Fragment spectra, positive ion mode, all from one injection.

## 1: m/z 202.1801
60.0451   3 "C2H6NO+"
62.0608   10 "C2H8NO+"
72.0450   1 "C3H6NO+"
75.0446   13 "C3H7O2+"
83.0497   3 "C5H7O+"
84.0449   15 "C4H6NO+"
85.0289   2 "C4H5O2+"
85.0653   2 "C5H9O+"
86.0605   1
96.0447   1
96.0812   1
97.0652   2 "C6H9O+"
98.0604   3 "C5H8NO+"
98.9845   1
99.0445   5 "C5H7O2+"
100.0761   2 "C5H10NO+"
102.0917   30 "C5H12NO+"
110.0603   3
111.0443   4
114.0552   1
123.1171   2 "C9H15+ loss of C2H9NO2"
124.0758   2
125.0597   4
126.0550   6
128.0707   6
140.0705   3
142.0498   2
142.0862   5
143.0701   2
152.0707   1
160.0602   1
166.0863   1
170.0813   3
170.1173   1
184.0967   3
202.1800   100 "precursor"
Result: C11H24NO2+; most likely C11H23NO2 as [M+H]+. No structure assigned. Observed at 41 s.
Candidates for C11H23NO2 [M+H]+, with the chance of each: 4-Hydroxy-1-(2-hydroxyethyl)-2,2,6,6-tetramethylpiperidine, CC1(C)CC(O)CC(C)(C)N1CCO 21%; other 79%

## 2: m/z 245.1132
69.0340   2 "C4H5O+"
71.0498   1 "C4H7O+"
72.0814   4 "C4H10N+"
81.0340   1 "C5H5O+"
85.0288   1 "C4H5O2+"
87.0446   1 "C4H7O2+"
95.0495   1 "C6H7O+"
97.0289   4 "C5H5O2+"
97.0651   1 "C6H9O+"
98.9845   4
110.0602   1 "C6H8NO+"
111.0443   2 "C6H7O2+"
115.0392   1 "C5H7O3+"
116.0709   1 "C5H10NO2+"
125.0235   1 "C6H5O3+"
127.0389   1 "C6H7O3+"
128.9508   1
138.0548   1 "C7H8NO2+"
146.0809   1 "C6H12NO3+ loss of C4H5NO2"
146.9612   1
152.0702   1 "C8H10NO2+ loss of C2H7NO3"
162.9923   1
164.9843   7
167.0699   1 "C9H11O3+ loss of CH6N2O2"
167.0810   1 "C8H11N2O2+ loss of C2H6O3"
181.0965   1 "C9H13N2O2+ loss of CH2O2 + H2O"
185.0916   1 "C8H13N2O3+ (piece *N=C1CC(O)(CO)CC(=N)C1OC)"
186.0998   13
197.0920   1 "C9H13N2O3+ loss of CH4O2"
199.1087   1 "C9H15N2O3+ loss of CH2O2"
209.0914   3
213.0152   2
221.9512   1
227.1027   2 "C10H15N2O4+ loss of H2O"
230.0894   13 "C9H14N2O5+•"
245.1129   100 "precursor"
Result: Likely palythine, COC1C(=N)CC(O)(CO)CC1=NCC(=O)O (C10H16N2O5, [M+H]+). Observed at 44 s.
Candidates for C10H16N2O5 [M+H]+, with the chance of each: palythine, COC1C(=N)CC(O)(CO)CC1=NCC(=O)O 83%; other 17%

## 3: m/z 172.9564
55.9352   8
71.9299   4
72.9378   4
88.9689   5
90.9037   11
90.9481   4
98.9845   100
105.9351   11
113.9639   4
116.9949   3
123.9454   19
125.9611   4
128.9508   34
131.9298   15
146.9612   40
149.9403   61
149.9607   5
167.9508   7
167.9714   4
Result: Likely inorganic or metal-containing ion. Observed at 44 s.

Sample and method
Source given for the study: environmental samples
Extract: PPL solid-phase extraction
Method: laboratory 9
Material: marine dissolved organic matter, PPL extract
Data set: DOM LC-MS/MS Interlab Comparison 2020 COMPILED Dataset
